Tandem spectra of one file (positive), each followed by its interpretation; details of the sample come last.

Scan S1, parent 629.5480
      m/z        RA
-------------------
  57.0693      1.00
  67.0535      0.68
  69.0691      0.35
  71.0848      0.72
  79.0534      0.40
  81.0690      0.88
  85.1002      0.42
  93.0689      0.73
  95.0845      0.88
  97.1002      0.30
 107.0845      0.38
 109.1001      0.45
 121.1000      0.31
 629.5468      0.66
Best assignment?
Ion formula probably C41H73O4+. Elutes at 12.9 min.
Assigned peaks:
  57.0693 C4H9+
  67.0535 C5H7+
  69.0691 C5H9+
  71.0848 C5H11+
  79.0534 C6H7+
  81.0690 C6H9+
  85.1002 C6H13+
  93.0689 C7H9+
  95.0845 C7H11+
  97.1002 C7H13+
  107.0845 C8H11+
  109.1001 C8H13+
  121.1000 C9H13+
  629.5468 C41H73O4+ (precursor)

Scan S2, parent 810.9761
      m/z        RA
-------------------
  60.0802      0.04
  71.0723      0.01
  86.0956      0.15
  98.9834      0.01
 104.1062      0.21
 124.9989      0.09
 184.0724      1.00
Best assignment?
Fragments with one fitting formula: 104.1062 C5H14NO+, 86.0956 C5H12N+. Commonly read as 104.1062 (choline), though other structures fit. Elutes at 13.1 min.

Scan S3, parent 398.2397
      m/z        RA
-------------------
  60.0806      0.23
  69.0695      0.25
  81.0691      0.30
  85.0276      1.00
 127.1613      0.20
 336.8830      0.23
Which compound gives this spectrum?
C21H33N3NaO3+; most likely C21H33N3O3 as [M+Na]+. No structure assigned. Another ion of the same compound would help confirm this. Elutes at 12.6 min.
Assigned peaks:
  60.0806 C3H10N+
  69.0695 C5H9+
  81.0691 C6H9+
  85.0276 C4H5O2+

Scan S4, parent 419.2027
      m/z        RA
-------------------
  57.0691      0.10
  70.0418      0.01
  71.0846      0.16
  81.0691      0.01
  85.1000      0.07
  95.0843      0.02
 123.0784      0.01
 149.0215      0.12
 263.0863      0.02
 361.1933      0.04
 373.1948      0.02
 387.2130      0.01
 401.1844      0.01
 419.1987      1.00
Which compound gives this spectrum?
Ion formula probably C21H32NaO7+. Elutes at 12.6 min.
Assigned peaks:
  57.0691 C4H9+
  71.0846 C5H11+
  81.0691 C6H9+
  85.1000 C6H13+
  95.0843 C7H11+
  149.0215 C8H5O3+
  263.0863 C12H16NaO5+
  373.1948 C20H30NaO5+ loss of CH2O2
  419.1987 C21H32NaO7+ (precursor)

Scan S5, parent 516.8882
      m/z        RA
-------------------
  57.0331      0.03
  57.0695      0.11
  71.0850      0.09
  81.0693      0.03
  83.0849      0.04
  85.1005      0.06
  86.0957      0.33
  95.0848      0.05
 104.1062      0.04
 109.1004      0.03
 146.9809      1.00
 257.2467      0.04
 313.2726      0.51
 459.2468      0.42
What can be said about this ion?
Fragments with one fitting formula: 95.0848 C7H11+, 86.0957 C5H12N+, 85.1005 C6H13+, 71.0850 C5H11+, 57.0695 C4H9+. Elutes at 13.1 min.

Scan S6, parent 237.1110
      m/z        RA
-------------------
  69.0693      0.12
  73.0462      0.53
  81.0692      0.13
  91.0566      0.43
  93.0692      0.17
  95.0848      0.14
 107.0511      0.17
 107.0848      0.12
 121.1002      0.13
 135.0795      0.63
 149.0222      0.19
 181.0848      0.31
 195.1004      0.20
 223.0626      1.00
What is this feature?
Ion formula probably C13H17O4+. The call may need more than this one scan. Elutes at 12.6 min.
Assigned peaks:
  69.0693 C5H9+
  81.0692 C6H9+
  93.0692 C7H9+
  95.0848 C7H11+
  107.0848 C8H11+
  121.1002 C9H13+
  135.0795 C9H11O+
  149.0222 C8H5O3+ loss of C5H12O
  181.0848 C10H13O3+ loss of C3H4O
  195.1004 C11H15O3+ loss of C2H2O

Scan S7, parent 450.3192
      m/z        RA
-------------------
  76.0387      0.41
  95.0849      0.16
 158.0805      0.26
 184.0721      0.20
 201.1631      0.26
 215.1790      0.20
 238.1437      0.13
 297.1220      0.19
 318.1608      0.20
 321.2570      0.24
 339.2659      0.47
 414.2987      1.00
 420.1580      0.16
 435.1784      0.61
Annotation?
C26H44NO5+; most likely C26H43NO5 as [M+H]+. No structure assigned. Likely class: Steroids and steroid derivatives. Elutes at 12.7 min.
Candidates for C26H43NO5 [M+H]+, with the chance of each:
  glycodeoxycholic acid, CC(CCC(=O)NCC(=O)O)C1CCC2C3CCC4CC(O)CCC4(C)C3CC(O)C12C, p=30%
  other, p=70%
Assigned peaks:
  76.0387 C2H6NO2+
  95.0849 C7H11+
  158.0805 C7H12NO3+
  184.0721 C9H12O4+•
  201.1631 C15H21+
  339.2659 C24H35O+
  414.2987 C26H40NO3+ loss of 2 H2O

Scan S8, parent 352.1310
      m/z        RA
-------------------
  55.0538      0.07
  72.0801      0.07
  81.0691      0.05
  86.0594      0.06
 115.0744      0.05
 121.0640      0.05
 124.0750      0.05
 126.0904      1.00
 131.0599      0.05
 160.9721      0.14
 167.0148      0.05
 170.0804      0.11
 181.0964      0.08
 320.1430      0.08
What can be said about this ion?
[M+H]+ of C16H21N3O4S; best candidate, uncertain: CCC1=C(C)CN(C(=O)NCCc2ccc(S(N)(=O)=O)cc2)C1=O. Likely class: Benzene and substituted derivatives. Elutes at 12.7 min.
Candidates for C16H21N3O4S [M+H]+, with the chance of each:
  CCC1=C(C)CN(C(=O)NCCc2ccc(S(N)(=O)=O)cc2)C1=O, p=59%
  other, p=41%
Assigned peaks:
  55.0538 C4H7+
  72.0801 C4H10N+
  81.0691 C6H9+
  86.0594 C4H8NO+
  115.0744 C6H11O2+
  121.0640 C8H9O+
  124.0750 C7H10NO+
  126.0904 C7H12NO+
  131.0599 C8H7N2+
  167.0148 C8H7O2S+
  170.0804 C8H12NO3+
  181.0964 C9H13N2O2+

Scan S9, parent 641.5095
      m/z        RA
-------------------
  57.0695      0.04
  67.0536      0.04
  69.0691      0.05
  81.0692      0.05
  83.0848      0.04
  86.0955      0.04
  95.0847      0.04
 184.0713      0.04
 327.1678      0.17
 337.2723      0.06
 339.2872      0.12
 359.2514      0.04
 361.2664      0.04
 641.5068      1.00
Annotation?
Fragments with one fitting formula: 95.0847 C7H11+, 86.0955 C5H12N+, 83.0848 C6H11+, 81.0692 C6H9+, 69.0691 C5H9+, 67.0536 C5H7+, 57.0695 C4H9+. Ranked ion formulas (unconfirmed): C36H69N2O7+ (89% of fragment height). Elutes at 13.1 min.

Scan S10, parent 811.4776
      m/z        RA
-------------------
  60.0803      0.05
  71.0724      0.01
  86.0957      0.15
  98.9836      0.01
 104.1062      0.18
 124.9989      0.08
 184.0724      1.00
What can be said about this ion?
Fragments with one fitting formula: 104.1062 C5H14NO+, 86.0957 C5H12N+. Commonly read as 104.1062 (choline), though other structures fit. Elutes at 13.1 min.

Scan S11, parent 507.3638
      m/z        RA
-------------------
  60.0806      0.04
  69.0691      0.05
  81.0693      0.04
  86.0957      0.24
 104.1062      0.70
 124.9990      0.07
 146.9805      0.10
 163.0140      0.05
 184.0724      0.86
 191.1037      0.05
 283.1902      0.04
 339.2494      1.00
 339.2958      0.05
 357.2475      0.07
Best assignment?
Fragments with one fitting formula: 104.1062 C5H14NO+, 86.0957 C5H12N+. Commonly read as 104.1062 (choline), though other structures fit. Elutes at 13.1 min.

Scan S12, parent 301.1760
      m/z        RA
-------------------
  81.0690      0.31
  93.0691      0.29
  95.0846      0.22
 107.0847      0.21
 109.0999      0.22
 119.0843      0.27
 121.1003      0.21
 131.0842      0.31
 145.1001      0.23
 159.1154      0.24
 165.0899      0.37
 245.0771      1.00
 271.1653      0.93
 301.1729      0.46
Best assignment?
Precursor loses CH2O to 271.1653. Fragments with one fitting formula: 165.0899 C10H13O2+, 159.1154 C12H15+, 145.1001 C11H13+, 131.0842 C10H11+, 121.1003 C9H13+, 119.0843 C9H11+, 109.0999 C8H13+, 107.0847 C8H11+, 95.0846 C7H11+, 93.0691 C7H9+, 81.0690 C6H9+. Elutes at 12.8 min.

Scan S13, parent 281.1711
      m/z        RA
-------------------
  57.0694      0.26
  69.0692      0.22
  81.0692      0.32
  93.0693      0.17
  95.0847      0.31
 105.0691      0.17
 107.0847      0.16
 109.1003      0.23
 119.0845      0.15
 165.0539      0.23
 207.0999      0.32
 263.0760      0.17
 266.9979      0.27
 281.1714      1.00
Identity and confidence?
Ion formula probably C14H26NaO4+. The call may need more than this one scan. Elutes at 12.6 min.
Assigned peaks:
  57.0694 C4H9+
  69.0692 C5H9+
  81.0692 C6H9+
  93.0693 C7H9+
  95.0847 C7H11+
  105.0691 C8H9+
  107.0847 C8H11+
  109.1003 C8H13+
  119.0845 C9H11+
  281.1714 C14H26NaO4+ (precursor)

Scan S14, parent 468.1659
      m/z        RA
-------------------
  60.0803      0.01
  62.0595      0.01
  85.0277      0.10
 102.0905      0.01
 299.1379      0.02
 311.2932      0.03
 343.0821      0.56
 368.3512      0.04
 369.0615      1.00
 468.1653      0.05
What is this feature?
C21H27N5NaO4S+; most likely C21H27N5O4S as [M+Na]+. No structure assigned. Elutes at 12.5 min.

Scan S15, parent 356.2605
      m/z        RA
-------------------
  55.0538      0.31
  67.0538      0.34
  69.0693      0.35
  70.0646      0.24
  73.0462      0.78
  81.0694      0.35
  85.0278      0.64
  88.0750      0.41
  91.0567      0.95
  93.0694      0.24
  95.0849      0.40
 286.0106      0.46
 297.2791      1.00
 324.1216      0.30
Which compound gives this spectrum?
Fragments with one fitting formula: 95.0849 C7H11+, 93.0694 C7H9+, 88.0750 C4H10NO+, 85.0278 C4H5O2+, 81.0694 C6H9+, 70.0646 C4H8N+, 69.0693 C5H9+, 67.0538 C5H7+, 55.0538 C4H7+. Commonly read as 70.0646 (proline immonium), though other structures fit. Elutes at 12.4 min.

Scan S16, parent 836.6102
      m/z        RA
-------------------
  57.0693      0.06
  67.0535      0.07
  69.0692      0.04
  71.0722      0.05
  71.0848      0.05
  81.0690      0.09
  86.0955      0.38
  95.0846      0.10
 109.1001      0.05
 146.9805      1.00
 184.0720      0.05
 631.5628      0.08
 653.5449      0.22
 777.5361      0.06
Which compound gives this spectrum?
C46H88NNaO8P+; most likely C46H88NO8P as [M+Na]+. No structure assigned. Likely class: Glycerophospholipids. Elutes at 13.1 min.
Assigned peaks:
  57.0693 C4H9+
  67.0535 C5H7+
  71.0848 C5H11+
  81.0690 C6H9+
  86.0955 C5H12N+
  95.0846 C7H11+
  109.1001 C8H13+
  146.9805 C2H5NaO4P+
  631.5628 C41H75O4+
  777.5361 C43H79NaO8P+ loss of C3H9N

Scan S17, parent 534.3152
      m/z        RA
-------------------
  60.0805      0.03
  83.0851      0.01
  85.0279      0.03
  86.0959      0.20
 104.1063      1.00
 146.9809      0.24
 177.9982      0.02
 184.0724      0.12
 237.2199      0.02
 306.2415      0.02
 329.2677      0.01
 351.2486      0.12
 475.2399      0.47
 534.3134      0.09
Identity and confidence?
A weak lead: LPC 16:0;O, C24H50NO8P, [M+Na]+. Elutes at 12.6 min.
Assigned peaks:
  86.0959 C5H12N+
  104.1063 C5H14NO+
  146.9809 C2H5NaO4P+
  351.2486 C19H36NaO4+
  475.2399 C21H41NaO8P+ loss of C3H9N
  534.3134 C24H50NNaO8P+ (precursor)

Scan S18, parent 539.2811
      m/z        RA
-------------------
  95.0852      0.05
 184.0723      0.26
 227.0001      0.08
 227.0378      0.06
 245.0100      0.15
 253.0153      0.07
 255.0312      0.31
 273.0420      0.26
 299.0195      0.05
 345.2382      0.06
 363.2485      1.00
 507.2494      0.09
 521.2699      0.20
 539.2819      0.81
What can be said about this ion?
Ion formula probably C26H44NaO10+. Another ion of the same compound would help confirm this. Elutes at 12.5 min.
Assigned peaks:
  95.0852 C7H11+
  184.0723 C9H12O4+•
  227.0001 C3H8NaO10+
  227.0378 C6H11O9+
  253.0153 C5H10NaO10+
  255.0312 C5H12NaO10+
  345.2382 C20H34NaO3+
  363.2485 C20H36NaO4+
  521.2699 C26H42NaO9+ loss of H2O
  539.2819 C26H44NaO10+ (precursor)

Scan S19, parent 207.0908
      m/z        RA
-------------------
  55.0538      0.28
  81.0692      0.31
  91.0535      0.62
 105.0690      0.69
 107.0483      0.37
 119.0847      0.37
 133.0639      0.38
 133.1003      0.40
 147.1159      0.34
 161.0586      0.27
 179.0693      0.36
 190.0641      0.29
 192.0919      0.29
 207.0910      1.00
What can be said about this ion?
Ion formula probably C14H11N2+. Elutes at 12.5 min.

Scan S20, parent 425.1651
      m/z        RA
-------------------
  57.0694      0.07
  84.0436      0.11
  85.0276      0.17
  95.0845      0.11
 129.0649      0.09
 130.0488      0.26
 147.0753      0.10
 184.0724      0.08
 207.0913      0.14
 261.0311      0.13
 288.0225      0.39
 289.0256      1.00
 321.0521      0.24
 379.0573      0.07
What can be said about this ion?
Fragments with one fitting formula: 147.0753 C5H11N2O3+, 130.0488 C5H8NO3+, 129.0649 C5H9N2O2+, 95.0845 C7H11+, 85.0276 C4H5O2+, 84.0436 C4H6NO+, 57.0694 C4H9+. Elutes at 12.5 min.

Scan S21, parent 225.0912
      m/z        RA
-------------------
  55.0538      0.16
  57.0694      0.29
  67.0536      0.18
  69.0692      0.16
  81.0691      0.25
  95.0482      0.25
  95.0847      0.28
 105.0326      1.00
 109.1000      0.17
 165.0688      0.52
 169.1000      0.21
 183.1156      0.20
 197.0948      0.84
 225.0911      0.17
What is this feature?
Precursor loses CO to 197.0948, C2H4O2 to 165.0688. Fragments with one fitting formula: 169.1000 C13H13+, 69.0692 C5H9+, 67.0536 C5H7+, 57.0694 C4H9+, 55.0538 C4H7+. Elutes at 12.7 min.

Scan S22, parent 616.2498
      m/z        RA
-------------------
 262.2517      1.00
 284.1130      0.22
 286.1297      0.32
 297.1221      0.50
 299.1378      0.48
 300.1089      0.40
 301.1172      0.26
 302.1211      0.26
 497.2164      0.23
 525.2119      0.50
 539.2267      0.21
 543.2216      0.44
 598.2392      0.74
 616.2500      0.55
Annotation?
No confident match or formula. Elutes at 12.6 min.

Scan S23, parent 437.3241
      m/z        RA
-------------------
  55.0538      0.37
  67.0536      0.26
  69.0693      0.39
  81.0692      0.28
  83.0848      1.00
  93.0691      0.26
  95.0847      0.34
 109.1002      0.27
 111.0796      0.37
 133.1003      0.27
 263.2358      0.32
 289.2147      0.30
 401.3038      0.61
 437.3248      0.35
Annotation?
Ion formula probably C26H45O5+. Elutes at 12.8 min.
Candidates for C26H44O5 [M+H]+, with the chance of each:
  Strasseriolide B, CC1=CC(C)CCC(O)C(C)=CC(C)CC(C)CCC(C(C)C(=O)O)OC(=O)C(C)C1, p=14%
  other, p=86%
Assigned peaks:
  55.0538 C4H7+
  67.0536 C5H7+
  69.0693 C5H9+
  81.0692 C6H9+
  83.0848 C6H11+
  93.0691 C7H9+
  95.0847 C7H11+
  109.1002 C8H13+
  111.0796 C7H11O+
  133.1003 C10H13+
  263.2358 C18H31O+
  289.2147 C19H29O2+
  437.3248 C26H45O5+ (precursor)

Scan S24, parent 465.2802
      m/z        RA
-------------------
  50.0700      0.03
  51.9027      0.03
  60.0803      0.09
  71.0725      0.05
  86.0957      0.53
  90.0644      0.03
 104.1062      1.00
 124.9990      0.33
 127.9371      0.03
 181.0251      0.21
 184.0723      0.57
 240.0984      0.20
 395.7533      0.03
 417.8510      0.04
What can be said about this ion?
Fragments with one fitting formula: 104.1062 C5H14NO+, 86.0957 C5H12N+, 60.0803 C3H10N+. Commonly read as 104.1062 (choline), though other structures fit. Elutes at 13.2 min.

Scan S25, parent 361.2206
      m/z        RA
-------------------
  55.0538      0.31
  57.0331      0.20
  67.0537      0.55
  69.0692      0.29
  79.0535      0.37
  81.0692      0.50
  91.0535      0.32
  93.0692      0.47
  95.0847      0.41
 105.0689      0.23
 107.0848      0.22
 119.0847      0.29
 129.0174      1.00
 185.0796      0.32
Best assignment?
[M+H]+ of C18H32O7; best candidate, uncertain: Tributyl citrate, CCCCOC(=O)CC(O)(CC(=O)OCCCC)C(=O)OCCCC. Another ion of the same compound would help confirm this. Elutes at 12.8 min.
Assigned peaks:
  55.0538 C4H7+
  57.0331 C3H5O+
  67.0537 C5H7+
  69.0692 C5H9+
  79.0535 C6H7+
  81.0692 C6H9+
  91.0535 C7H7+
  93.0692 C7H9+
  95.0847 C7H11+
  105.0689 C8H9+
  107.0848 C8H11+
  119.0847 C9H11+
  129.0174 C5H5O4+
  185.0796 C9H13O4+

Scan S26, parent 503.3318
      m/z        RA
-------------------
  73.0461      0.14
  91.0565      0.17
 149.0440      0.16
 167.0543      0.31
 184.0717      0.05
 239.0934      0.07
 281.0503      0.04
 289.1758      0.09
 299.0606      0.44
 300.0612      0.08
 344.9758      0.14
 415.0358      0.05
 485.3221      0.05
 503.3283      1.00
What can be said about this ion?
Likely siloxane background ion. Elutes at 12.8 min.

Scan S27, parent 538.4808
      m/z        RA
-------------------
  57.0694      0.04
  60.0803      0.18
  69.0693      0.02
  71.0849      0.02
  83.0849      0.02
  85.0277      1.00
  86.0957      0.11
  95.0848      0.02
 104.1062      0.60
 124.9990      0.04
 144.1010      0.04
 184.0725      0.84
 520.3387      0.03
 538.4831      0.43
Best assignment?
Fragments with one fitting formula: 104.1062 C5H14NO+, 86.0957 C5H12N+, 85.0277 C4H5O2+, 60.0803 C3H10N+. Commonly read as 104.1062 (choline), 85.0277 (the acylcarnitine marker), though other structures fit. Elutes at 12.6 min.

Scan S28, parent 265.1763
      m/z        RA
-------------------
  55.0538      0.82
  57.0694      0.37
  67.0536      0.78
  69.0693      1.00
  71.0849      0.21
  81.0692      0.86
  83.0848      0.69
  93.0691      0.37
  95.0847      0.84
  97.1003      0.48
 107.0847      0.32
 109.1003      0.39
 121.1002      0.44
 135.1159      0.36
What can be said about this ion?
Ion formula probably C14H26NaO3+. Elutes at 12.9 min.
Assigned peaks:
  55.0538 C4H7+
  57.0694 C4H9+
  67.0536 C5H7+
  69.0693 C5H9+
  71.0849 C5H11+
  81.0692 C6H9+
  83.0848 C6H11+
  93.0691 C7H9+
  95.0847 C7H11+
  97.1003 C7H13+
  107.0847 C8H11+
  109.1003 C8H13+
  121.1002 C9H13+
  135.1159 C10H15+

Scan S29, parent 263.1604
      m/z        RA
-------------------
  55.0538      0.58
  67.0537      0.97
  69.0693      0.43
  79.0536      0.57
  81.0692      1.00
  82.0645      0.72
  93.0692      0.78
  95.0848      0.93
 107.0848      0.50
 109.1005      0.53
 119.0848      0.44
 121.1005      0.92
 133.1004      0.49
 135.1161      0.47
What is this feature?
Ion formula probably C14H24NaO3+. Elutes at 12.8 min.
Assigned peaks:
  55.0538 C4H7+
  67.0537 C5H7+
  69.0693 C5H9+
  79.0536 C6H7+
  81.0692 C6H9+
  93.0692 C7H9+
  95.0848 C7H11+
  107.0848 C8H11+
  109.1005 C8H13+
  119.0848 C9H11+
  121.1005 C9H13+
  133.1004 C10H13+
  135.1161 C10H15+

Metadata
Organism or sample type: Homo sapiens
Mass spectrometer: Orbitrap Fusion Lumos
Material: plasma (NIST RM 8231 suite)
Method: C18 HSS T3, positive mode
Extract: cold ethanol protein precipitation
Group: suite 1 material A
Project: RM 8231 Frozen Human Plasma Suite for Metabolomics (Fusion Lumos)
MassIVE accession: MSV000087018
